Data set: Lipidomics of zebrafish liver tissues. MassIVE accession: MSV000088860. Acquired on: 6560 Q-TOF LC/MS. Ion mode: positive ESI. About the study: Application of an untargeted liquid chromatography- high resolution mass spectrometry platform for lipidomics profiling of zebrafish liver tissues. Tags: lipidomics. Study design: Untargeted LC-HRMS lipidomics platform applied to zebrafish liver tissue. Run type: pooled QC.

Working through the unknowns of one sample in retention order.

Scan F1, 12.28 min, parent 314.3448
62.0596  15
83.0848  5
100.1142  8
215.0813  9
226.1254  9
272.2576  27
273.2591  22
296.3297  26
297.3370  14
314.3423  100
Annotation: Best ion formula, uncertain: C20H44NO+.

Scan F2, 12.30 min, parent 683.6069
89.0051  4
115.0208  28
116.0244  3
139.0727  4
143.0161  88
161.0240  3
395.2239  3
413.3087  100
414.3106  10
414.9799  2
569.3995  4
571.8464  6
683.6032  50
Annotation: Best ion formula, uncertain: C42H83O4S+.
Peaks: 115.0208 = C5H7OS+; 143.0161 = C6H7O2S+; 683.6032 = C42H83O4S+ precursor

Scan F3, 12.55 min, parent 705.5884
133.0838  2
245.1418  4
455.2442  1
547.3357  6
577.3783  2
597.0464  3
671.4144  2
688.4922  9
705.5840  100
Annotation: Best ion formula, uncertain: C42H82NaO4S+. Another ion of the same compound would help confirm this.

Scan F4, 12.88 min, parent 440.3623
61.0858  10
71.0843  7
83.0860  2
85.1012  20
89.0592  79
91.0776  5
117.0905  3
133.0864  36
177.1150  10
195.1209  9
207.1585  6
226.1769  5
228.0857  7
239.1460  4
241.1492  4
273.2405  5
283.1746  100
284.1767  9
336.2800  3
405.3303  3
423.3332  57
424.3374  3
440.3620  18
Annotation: Tentatively CCCCCCCCCCOCCOCCOCCOCCOCCOCCO or a related isomer (C22H46O7, [M+NH4]+). Class: Organooxygen compounds. This scan alone may not settle the call.
Peaks: 85.1012 = C6H13+; 89.0592 = C4H9O2+; 133.0864 = C6H13O3+; 207.1585 = C10H23O4+; 283.1746 = C12H27O7+; 440.3620 = C22H50NO7+ precursor
Chance of each structure for C22H46O7 [M+NH4]+: CCCCCCCCCCOCCOCCOCCOCCOCCOCCO: 0.58; CC(C)CCCCCCCOCCOCCOCCOCCOCCOCCO: 0.05; other: 0.37

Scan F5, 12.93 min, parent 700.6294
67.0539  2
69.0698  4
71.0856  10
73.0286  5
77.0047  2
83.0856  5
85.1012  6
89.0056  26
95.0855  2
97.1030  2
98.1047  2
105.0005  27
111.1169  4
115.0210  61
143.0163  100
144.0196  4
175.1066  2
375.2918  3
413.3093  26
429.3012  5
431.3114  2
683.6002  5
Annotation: Fragments with one fitting formula: 85.1012 C6H13+, 71.0856 C5H11+.

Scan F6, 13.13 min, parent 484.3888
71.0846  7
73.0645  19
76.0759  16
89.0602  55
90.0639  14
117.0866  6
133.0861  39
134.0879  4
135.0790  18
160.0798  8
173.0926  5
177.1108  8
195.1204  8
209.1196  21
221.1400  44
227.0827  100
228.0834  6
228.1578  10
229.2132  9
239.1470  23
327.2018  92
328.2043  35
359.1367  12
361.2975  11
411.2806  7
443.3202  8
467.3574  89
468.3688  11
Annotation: Ion formula C24H54NO8+; adduct and structure open.

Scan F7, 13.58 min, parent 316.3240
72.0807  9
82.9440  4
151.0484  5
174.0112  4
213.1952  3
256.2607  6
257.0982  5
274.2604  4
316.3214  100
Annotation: Likely formula C19H41NO2 ([M+H]+, ion C19H42NO2+).

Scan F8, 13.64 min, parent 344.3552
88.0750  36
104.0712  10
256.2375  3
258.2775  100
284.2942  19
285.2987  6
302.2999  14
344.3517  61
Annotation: Best ion formula, uncertain: C21H46NO2+.
